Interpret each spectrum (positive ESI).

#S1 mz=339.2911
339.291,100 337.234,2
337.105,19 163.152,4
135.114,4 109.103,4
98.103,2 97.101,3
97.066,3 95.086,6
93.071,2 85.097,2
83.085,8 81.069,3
Composition C21H39O3+; not identified further. tR 7.1 min.

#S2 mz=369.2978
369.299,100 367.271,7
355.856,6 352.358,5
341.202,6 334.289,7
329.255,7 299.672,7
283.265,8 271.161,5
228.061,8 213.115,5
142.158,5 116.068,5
Ion formula probably C22H41O4+. A better scan would help confirm this. tR 7.1 min.

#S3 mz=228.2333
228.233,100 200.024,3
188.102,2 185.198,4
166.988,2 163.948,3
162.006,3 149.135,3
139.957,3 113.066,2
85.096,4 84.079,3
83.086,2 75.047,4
Composition C14H30NO+; not identified further. A better scan would help confirm this. tR 7.2 min.

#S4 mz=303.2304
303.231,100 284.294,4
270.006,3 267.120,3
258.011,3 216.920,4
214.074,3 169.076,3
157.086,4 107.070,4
Composition C20H31O2+; not identified further. A better scan would help confirm this. tR 7.2 min.

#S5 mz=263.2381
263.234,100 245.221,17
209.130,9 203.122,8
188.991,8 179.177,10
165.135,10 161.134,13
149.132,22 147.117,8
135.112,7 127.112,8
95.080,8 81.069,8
Composition C18H31O+; not identified further. tR 7.2 min.

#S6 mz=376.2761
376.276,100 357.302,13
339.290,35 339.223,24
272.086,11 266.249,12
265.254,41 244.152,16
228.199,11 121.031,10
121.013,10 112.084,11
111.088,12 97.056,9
Unknown. tR 7.2 min.

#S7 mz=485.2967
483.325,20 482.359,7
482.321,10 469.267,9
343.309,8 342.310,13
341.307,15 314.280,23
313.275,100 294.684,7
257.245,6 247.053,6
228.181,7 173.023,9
Ion formula probably C26H45O6S+. A better scan would help confirm this. tR 7.3 min.

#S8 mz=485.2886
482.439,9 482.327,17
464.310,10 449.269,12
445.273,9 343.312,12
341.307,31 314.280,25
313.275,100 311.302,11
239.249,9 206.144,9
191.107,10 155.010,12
Composition C22H46O9P+; not identified further. tR 7.4 min.

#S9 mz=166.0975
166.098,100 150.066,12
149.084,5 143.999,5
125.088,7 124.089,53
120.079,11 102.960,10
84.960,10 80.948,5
Tentative formulas, best first: C8H12N3O+ 0.12. tR 7.5 min.

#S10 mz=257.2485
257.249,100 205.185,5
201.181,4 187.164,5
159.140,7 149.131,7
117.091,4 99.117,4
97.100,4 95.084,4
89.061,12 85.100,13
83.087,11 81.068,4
Small ions: 99.117 C7H15+, 97.100 C7H13+, 89.061 C4H9O2+, 85.100 C6H13+. Possible markers: 89.061 (polyethylene glycol unit). tR 7.5 min.

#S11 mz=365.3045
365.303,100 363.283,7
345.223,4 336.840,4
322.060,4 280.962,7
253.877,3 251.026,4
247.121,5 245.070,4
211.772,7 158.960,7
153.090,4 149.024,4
Ion formula probably C23H41O3+. A better scan would help confirm this. tR 7.5 min.

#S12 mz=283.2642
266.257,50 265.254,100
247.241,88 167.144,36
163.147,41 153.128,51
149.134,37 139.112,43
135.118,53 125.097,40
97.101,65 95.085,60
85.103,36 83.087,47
Composition C18H35O2+; not identified further. tR 7.6 min.
Assigned peaks: 95.085 C7H11+; 97.101 C7H13+; 125.097 C8H13O+; 135.118 C10H15+; 139.112 C9H15O+; 153.128 C10H17O+; 247.241 C18H31+

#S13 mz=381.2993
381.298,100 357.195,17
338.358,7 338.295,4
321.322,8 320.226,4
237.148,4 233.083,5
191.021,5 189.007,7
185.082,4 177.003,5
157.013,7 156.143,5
Ion formula probably C23H41O4+. A better scan would help confirm this. tR 7.6 min.

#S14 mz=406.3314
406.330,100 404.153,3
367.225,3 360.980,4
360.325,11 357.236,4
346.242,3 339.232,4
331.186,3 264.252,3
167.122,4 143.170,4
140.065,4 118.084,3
Ion formula probably C25H44NO3+. tR 7.6 min.

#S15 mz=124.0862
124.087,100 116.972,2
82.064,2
Likely formula C6H9N3 ([M+H]+, ion C6H10N3+). A better scan would help confirm this. tR 7.7 min.
Chance of each structure for C6H9N3 [M+H]+: 15% 2-amino-4,6-dimethylpyrimidine, Cc1cc(C)nc(N)n1; 85% not listed
Assigned peaks: 82.064 C5H8N+; 124.087 precursor

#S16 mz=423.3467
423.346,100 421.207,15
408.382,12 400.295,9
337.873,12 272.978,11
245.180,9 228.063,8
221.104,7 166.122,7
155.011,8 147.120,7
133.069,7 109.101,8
Ion formula probably C24H48NaO4+. This ion alone may not settle the call. tR 7.7 min.

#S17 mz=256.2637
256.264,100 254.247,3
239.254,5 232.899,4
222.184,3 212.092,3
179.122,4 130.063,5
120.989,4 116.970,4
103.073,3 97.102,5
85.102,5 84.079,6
Likely formula C16H33NO ([M+H]+, ion C16H34NO+). tR 7.7 min.

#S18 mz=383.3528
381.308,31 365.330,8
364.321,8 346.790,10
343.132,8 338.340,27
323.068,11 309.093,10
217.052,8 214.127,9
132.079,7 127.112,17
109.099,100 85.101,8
Composition C24H47O3+; not identified further. A better scan would help confirm this. Much of the strong signal is not assigned to this ion. tR 7.7 min.

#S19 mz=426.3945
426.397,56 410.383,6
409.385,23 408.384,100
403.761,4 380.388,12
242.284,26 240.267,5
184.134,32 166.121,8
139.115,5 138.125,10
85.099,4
Losses from the precursor: H2O to 408.384, CH2O2 to 380.388. tR 7.7 min.

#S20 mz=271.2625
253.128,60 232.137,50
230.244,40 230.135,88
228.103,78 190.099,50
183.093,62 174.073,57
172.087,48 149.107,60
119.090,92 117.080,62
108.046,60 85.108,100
Ion formula probably C17H35O2+. A better scan would help confirm this. tR 7.8 min.

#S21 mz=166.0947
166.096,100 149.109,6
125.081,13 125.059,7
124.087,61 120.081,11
Ion formula probably C6H13N3NaO+. A better scan would help confirm this. tR 7.9 min.
Assigned peaks: 124.087 C6H10N3+; 166.096 precursor

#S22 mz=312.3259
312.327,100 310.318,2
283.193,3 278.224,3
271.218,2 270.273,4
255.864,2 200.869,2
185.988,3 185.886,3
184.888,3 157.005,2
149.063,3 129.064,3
Ion formula probably C20H42NO+. A better scan would help confirm this. tR 7.9 min.

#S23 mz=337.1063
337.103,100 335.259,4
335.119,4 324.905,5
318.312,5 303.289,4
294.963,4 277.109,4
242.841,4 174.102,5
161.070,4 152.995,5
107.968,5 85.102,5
Ion formula probably C18H18NaO5+. A better scan would help confirm this. tR 8.0 min.

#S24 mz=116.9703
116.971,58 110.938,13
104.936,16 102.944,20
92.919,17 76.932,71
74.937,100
Likely inorganic or metal-containing ion. tR 8.0 min.

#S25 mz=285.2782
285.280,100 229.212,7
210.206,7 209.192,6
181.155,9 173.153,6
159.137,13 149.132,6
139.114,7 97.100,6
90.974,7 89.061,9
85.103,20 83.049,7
Ion formula probably C18H37O2+. tR 8.0 min.

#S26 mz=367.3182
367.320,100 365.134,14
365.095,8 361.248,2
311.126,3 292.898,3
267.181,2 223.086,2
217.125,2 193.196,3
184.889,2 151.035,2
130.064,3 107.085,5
Ion formula probably C21H44NaO3+. A better scan would help confirm this. tR 8.1 min.

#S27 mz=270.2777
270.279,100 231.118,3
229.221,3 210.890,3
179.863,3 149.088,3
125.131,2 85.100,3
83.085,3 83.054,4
Ion formula probably C17H36NO+. A better scan would help confirm this. tR 8.1 min.

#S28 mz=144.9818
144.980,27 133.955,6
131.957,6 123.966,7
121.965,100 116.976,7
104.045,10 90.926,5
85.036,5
Ion formula probably C2H7ClO3P+. A better scan would help confirm this. Much of the strong signal is not assigned to this ion. tR 8.1 min.

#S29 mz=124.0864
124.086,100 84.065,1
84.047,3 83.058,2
Composition C6H10N3+; not identified further. A better scan would help confirm this. tR 8.2 min.

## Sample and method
Species: Homo sapiens
MS platform: impact
Study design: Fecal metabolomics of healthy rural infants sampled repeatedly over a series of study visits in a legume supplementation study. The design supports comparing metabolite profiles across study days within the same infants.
Sample: time: day 12; method: C18 reverse phase, ESI positive, Maxis Impact HD; material: feces; clinical group: healthy; extract: ethanol-water (9:1)
Study: Malawi Legume Study
Tags: Stool, metabolomics
MassIVE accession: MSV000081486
